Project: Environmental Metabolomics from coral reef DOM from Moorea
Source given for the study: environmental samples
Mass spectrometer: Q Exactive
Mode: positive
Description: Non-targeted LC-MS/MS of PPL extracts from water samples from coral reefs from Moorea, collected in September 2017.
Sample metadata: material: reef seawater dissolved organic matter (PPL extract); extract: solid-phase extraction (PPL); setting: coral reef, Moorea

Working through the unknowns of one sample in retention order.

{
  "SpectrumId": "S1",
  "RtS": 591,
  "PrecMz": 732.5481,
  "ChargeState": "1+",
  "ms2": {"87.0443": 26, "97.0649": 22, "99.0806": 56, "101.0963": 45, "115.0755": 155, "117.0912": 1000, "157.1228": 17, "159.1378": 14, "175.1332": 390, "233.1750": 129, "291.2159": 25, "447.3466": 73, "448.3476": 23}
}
Likely PPG (12), CC(O)COC(C)COC(C)COC(C)COC(C)COC(C)COC(C)COC(C)COC(C)COC(C)COC(C)COC(C)CO (C36H74O13, [M+NH4]+).
Candidates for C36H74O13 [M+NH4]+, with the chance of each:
PPG (12), CC(O)COC(C)COC(C)COC(C)COC(C)COC(C)COC(C)COC(C)COC(C)COC(C)COC(C)COC(C)CO 0.89
not listed 0.11
Assigned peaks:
m/z 99.0806 C6H11O+
m/z 101.0963 C6H13O+
m/z 115.0755 C6H11O2+
m/z 117.0912 C6H13O2+
m/z 175.1332 C9H19O3+
m/z 233.1750 C12H25O4+

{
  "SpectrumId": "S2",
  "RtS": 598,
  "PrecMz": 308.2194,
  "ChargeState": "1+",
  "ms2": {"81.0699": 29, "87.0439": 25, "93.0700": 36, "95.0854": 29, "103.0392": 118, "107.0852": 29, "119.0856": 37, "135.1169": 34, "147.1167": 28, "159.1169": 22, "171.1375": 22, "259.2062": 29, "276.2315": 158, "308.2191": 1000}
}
C16H31NNaO3+; most likely C16H31NO3 as [M+Na]+. No structure assigned. This ion alone may not settle the call.
Assigned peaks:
m/z 81.0699 C6H9+
m/z 87.0439 C4H7O2+
m/z 93.0700 C7H9+
m/z 95.0854 C7H11+
m/z 103.0392 C4H7O3+
m/z 107.0852 C8H11+
m/z 119.0856 C9H11+ loss of C7H20NNaO3
m/z 135.1169 C10H15+ loss of C6H16NNaO3
m/z 147.1167 C11H15+ loss of C5H16NNaO3
m/z 159.1169 C12H15+ loss of C4H16NNaO3
m/z 171.1375 C10H19O2+ loss of C6H12NNaO
m/z 308.2191 precursor

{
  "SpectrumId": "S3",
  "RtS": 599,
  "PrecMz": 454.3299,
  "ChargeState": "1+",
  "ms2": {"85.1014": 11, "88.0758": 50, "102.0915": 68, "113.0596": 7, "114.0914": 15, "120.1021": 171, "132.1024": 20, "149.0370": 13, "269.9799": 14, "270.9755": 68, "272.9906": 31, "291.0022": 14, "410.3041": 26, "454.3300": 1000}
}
A weak lead: LPC O-14:0, C22H48NO6P, [M+H]+. A better scan would help confirm this.
Assigned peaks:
m/z 85.1014 C6H13+
m/z 88.0758 C4H10NO+
m/z 102.0915 C5H12NO+
m/z 114.0914 C6H12NO+
m/z 120.1021 C5H14NO2+
m/z 132.1024 C6H14NO2+
m/z 149.0370 C5H10O3P+
m/z 410.3041 C20H45NO5P+ loss of C2H4O
m/z 454.3300 precursor
